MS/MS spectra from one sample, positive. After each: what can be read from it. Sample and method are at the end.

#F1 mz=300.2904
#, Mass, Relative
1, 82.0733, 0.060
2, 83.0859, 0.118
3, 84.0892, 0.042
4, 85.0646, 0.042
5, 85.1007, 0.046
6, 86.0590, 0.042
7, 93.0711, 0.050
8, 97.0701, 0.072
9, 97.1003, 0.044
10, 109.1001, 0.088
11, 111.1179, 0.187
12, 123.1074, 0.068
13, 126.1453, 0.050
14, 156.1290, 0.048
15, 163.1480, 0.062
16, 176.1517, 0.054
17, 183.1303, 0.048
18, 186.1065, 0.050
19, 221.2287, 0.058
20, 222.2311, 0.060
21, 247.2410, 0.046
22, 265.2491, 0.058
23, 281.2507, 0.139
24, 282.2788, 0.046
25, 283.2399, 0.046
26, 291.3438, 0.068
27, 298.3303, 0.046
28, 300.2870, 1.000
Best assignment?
Losses from the precursor: H2O to 282.2788. By mass alone: 97.1003 C7H13+, 85.1007 C6H13+, 85.0646 C5H9O+, 83.0859 C6H11+. tR 7.0 min.

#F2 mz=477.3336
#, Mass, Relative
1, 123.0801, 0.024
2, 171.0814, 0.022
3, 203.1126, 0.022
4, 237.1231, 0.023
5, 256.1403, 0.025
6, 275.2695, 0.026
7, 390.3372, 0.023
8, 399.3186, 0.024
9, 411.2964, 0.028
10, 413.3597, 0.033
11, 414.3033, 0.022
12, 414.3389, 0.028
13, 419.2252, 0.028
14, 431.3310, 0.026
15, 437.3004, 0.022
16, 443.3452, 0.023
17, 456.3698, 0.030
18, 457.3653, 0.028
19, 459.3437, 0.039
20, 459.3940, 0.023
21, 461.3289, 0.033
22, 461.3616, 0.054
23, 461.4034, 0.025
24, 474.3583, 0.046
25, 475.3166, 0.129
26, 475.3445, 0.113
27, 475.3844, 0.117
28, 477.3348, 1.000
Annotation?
Ion formula probably C30H46NaO3+. This scan alone may not settle the call. tR 7.1 min.

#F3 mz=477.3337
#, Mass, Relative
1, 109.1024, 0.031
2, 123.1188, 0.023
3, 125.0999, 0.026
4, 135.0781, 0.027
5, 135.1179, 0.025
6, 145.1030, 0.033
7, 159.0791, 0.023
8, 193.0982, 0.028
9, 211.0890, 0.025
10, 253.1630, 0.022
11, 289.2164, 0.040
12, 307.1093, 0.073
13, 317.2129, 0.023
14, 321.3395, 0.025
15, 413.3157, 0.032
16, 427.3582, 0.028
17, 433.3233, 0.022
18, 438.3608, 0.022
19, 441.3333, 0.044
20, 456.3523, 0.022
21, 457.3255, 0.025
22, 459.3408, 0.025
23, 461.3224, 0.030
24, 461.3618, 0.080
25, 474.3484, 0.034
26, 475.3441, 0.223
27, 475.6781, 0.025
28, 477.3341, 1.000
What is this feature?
Ion formula probably C30H46NaO3+. tR 7.0 min.

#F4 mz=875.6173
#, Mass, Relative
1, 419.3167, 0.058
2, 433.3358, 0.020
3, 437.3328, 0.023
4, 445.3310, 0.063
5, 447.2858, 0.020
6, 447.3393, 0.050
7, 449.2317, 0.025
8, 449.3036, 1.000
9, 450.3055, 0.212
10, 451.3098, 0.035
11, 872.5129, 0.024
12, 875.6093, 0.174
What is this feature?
Ion formula probably C56H84NaO6+. tR 7.0 min.
Assigned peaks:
- 875.6093 = C56H84NaO6+ precursor
- 445.3310 = C28H45O4+
- 419.3167 = C26H43O4+

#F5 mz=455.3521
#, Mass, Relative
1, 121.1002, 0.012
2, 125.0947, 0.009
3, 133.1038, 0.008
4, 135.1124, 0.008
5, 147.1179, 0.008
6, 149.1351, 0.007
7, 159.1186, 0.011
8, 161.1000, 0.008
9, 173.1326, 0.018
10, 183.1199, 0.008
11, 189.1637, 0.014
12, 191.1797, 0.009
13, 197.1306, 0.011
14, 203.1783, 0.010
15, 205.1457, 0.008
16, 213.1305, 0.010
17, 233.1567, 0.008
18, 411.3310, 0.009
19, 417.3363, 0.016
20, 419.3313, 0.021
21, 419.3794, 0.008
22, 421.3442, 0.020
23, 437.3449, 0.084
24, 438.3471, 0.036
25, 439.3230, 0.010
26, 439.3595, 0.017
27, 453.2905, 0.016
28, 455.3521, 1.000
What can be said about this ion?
The ion is C30H47O3+. tR 7.1 min.

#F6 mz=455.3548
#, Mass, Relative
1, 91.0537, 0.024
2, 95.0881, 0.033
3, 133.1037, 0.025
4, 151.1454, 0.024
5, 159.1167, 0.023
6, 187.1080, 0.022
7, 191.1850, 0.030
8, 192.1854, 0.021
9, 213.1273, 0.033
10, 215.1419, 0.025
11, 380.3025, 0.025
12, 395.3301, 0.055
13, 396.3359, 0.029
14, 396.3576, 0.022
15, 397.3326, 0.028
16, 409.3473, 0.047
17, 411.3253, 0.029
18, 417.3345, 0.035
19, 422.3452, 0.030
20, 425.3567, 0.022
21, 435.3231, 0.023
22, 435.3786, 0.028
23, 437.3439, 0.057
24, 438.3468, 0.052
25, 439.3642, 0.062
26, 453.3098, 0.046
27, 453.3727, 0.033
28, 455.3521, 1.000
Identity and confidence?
Losses from the precursor: H2O to 437.3439, CH2O2 to 409.3473. By mass alone: 159.1167 C12H15+, 91.0537 C7H7+. tR 7.0 min.

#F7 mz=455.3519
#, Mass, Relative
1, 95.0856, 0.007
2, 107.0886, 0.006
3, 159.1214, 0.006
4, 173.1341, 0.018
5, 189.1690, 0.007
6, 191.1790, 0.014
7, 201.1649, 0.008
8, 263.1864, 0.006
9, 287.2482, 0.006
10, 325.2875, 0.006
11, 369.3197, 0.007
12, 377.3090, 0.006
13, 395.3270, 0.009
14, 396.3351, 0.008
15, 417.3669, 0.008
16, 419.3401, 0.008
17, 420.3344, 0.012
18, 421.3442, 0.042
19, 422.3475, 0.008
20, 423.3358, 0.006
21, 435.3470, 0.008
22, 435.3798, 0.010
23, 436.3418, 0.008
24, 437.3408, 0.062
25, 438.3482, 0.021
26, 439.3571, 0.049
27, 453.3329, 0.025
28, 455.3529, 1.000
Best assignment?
The ion is C30H47O3+. tR 7.1 min.

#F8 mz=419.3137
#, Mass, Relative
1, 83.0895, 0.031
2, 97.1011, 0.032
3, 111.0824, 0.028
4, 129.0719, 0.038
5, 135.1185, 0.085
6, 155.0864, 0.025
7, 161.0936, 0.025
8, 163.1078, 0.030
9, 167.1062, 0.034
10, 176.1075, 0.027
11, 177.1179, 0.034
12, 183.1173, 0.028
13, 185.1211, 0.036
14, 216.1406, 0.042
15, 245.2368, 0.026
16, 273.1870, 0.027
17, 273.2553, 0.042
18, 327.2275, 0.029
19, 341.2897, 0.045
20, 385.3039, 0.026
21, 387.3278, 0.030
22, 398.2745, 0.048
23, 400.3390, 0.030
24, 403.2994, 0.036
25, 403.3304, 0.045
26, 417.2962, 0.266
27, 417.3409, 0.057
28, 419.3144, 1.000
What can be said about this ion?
Ion formula probably C24H44NaO4+. tR 7.0 min.
